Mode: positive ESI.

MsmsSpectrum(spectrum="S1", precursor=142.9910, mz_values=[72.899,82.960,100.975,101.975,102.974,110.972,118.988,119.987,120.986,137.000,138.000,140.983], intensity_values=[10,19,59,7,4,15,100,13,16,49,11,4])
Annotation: Likely inorganic or metal-containing ion. RT 14 s.

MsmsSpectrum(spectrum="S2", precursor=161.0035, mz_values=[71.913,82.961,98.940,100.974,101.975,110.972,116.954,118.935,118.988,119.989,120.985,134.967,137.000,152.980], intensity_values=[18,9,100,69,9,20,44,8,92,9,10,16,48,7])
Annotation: Likely inorganic or metal-containing ion. RT 15 s.

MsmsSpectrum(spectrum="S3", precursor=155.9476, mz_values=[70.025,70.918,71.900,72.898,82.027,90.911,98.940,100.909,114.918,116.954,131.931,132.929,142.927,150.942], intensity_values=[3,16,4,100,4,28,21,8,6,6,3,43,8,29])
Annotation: Likely inorganic or metal-containing ion. RT 17 s.

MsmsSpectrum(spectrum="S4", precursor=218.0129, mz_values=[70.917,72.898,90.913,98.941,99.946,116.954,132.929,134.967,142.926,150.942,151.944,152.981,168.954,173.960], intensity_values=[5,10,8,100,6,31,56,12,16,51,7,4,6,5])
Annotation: Likely inorganic or metal-containing ion. RT 36 s.

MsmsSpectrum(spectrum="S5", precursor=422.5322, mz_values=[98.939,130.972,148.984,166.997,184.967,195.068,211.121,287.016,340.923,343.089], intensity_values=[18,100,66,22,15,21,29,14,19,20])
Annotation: Likely inorganic or metal-containing ion. RT 60 s.

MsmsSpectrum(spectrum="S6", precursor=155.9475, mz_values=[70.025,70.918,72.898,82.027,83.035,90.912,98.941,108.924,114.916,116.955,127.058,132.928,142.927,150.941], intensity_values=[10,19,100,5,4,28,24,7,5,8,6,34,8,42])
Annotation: Likely inorganic or metal-containing ion. RT 71 s.

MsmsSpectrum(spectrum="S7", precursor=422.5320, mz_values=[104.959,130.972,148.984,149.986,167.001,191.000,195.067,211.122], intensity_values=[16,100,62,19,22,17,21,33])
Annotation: Likely inorganic or metal-containing ion. RT 99 s.

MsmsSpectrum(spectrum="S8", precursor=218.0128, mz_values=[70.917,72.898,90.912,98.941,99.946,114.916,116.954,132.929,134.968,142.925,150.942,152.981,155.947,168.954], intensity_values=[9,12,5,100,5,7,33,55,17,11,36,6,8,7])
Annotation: Likely inorganic or metal-containing ion. RT 101 s.

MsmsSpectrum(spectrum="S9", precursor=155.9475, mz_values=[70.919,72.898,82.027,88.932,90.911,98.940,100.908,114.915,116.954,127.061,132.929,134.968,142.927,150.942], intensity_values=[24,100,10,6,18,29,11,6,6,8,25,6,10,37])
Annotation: Likely inorganic or metal-containing ion. RT 115 s.

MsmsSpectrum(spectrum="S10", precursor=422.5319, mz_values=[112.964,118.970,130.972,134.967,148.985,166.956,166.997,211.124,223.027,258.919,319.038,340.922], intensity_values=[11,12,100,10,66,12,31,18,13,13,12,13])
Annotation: Likely inorganic or metal-containing ion. A better scan would help confirm this. RT 138 s.

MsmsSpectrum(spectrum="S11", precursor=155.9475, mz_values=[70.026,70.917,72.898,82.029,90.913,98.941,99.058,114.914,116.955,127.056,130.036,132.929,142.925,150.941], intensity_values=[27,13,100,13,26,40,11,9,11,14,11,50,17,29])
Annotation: Likely inorganic or metal-containing ion. RT 153 s.

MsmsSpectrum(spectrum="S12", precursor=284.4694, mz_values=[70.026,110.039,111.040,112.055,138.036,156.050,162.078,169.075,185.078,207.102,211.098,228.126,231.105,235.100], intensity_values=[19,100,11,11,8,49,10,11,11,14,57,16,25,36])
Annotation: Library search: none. No formula scored well. RT 161 s.

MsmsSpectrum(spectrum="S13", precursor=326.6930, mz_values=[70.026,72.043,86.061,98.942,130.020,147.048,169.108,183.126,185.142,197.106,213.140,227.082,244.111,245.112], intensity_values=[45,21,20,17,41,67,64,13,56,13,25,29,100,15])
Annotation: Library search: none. No formula scored well. RT 166 s.

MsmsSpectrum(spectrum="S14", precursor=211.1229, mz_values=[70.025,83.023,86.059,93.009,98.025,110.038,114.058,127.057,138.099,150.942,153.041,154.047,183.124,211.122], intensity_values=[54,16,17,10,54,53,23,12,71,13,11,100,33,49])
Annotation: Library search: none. No formula scored well. RT 187 s.

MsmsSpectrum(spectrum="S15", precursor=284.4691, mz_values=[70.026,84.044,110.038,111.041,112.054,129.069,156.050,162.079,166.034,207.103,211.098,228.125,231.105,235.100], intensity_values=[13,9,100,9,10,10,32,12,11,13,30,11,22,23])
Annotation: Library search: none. No formula scored well. RT 197 s.

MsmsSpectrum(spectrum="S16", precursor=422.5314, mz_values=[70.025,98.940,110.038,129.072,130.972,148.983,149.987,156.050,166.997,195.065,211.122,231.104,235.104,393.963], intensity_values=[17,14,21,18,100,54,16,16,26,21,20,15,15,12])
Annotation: Likely inorganic or metal-containing ion. A better scan would help confirm this. RT 207 s.

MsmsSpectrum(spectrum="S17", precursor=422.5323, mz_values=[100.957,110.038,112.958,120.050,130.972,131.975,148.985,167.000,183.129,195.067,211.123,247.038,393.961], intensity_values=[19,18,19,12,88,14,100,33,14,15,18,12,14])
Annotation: Likely inorganic or metal-containing ion. RT 253 s.

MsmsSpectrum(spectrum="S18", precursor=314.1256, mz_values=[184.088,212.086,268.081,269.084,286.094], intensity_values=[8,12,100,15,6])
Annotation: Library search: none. Ranked ion formulas (unconfirmed): C14H20NO7+ 0.08. RT 267 s.

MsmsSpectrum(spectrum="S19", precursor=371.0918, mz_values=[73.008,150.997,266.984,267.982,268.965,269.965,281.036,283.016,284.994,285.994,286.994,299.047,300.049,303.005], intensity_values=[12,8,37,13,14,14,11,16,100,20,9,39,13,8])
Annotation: Probably not a sample metabolite as such: iron adduct ion, FeC14H23N2O6+. A better scan would help confirm this. RT 316 s.

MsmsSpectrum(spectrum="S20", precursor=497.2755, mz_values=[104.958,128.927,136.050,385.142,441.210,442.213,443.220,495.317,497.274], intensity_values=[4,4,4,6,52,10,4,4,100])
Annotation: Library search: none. No formula scored well. Mass differences fit C4H8 to 441.210. RT 337 s.

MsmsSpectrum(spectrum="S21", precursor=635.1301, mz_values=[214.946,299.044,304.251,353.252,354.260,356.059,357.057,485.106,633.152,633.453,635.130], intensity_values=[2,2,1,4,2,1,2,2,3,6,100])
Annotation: Likely inorganic or metal-containing ion. A better scan would help confirm this. RT 358 s.

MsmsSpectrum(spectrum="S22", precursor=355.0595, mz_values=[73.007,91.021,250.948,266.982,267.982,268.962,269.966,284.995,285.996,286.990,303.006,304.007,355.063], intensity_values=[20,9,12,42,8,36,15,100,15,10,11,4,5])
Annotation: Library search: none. Ranked ion formulas (unconfirmed): C14H15N2O7S+ 0.44. RT 372 s.

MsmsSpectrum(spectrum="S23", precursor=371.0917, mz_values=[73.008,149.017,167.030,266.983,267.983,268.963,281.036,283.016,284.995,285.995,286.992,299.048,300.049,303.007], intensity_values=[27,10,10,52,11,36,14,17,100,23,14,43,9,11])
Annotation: Probably not a sample metabolite as such: iron adduct ion, FeC14H23N2O6+. A better scan would help confirm this. RT 372 s.

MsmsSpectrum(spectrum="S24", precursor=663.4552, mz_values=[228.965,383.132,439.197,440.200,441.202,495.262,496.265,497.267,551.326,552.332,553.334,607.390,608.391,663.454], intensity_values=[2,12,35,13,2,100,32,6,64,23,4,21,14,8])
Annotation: Best ion formula, uncertain: C42H64O4P+. This spectrum alone may not be enough to confirm it. RT 379 s.

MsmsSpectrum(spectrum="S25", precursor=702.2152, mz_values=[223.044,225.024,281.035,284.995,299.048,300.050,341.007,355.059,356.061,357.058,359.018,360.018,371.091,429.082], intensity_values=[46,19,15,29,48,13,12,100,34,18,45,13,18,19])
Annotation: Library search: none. Ranked ion formulas (unconfirmed): C32H36N3O15+ 0.10. RT 410 s.

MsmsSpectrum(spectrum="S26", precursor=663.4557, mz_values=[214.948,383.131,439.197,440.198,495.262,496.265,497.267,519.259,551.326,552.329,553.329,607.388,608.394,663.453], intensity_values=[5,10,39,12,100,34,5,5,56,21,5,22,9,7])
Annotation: Best ion formula, uncertain: C42H64O4P+. This spectrum alone may not be enough to confirm it. RT 425 s.

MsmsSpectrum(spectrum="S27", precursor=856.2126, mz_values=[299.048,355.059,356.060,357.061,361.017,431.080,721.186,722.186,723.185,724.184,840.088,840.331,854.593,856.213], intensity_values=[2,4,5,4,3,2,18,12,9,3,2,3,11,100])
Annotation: Best ion formula, uncertain: C42H40NaO18+. What was isolated is the M+1 isotope of that ion. RT 450 s.

MsmsSpectrum(spectrum="S28", precursor=855.2113, mz_values=[223.044,284.995,299.048,301.046,355.059,356.060,357.057,359.018,360.018,361.016,371.089,372.091,373.088,855.210], intensity_values=[3,3,4,2,9,7,8,4,2,2,2,2,2,100], assignment=["C7H11O8+","C3H9O15+","","C17H10NaO4+","","","C16H14NaO8+","","","C14H10NaO10+","C21H16NaO5+","","C17H18NaO8+","precursor"])
Annotation: Best ion formula, uncertain: C42H40NaO18+. A better scan would help confirm this. RT 453 s.

MsmsSpectrum(spectrum="S29", precursor=850.2552, mz_values=[223.044,225.024,281.036,284.994,299.047,355.059,356.060,357.057,359.018,360.018,371.092,372.092,429.081,445.112], intensity_values=[22,10,10,20,34,100,34,22,32,10,26,11,23,11], assignment=["C7H11O8+","C6H9O9+","C5H13O13+","C3H9O15+","","","","","","C9H12O15+•","C23H15O5+","","C21H17O10+","C22H21O10+"])
Annotation: Best ion formula, uncertain: C42H44NO18+. This ion alone may not settle the call. RT 453 s.

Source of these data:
MS platform: impact HD
Study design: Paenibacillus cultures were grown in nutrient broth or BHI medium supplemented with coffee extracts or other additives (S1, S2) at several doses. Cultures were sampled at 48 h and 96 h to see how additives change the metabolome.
Sample metadata: run type: blank
Data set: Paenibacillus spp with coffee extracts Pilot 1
Keywords: Paenibacillus, Coffee
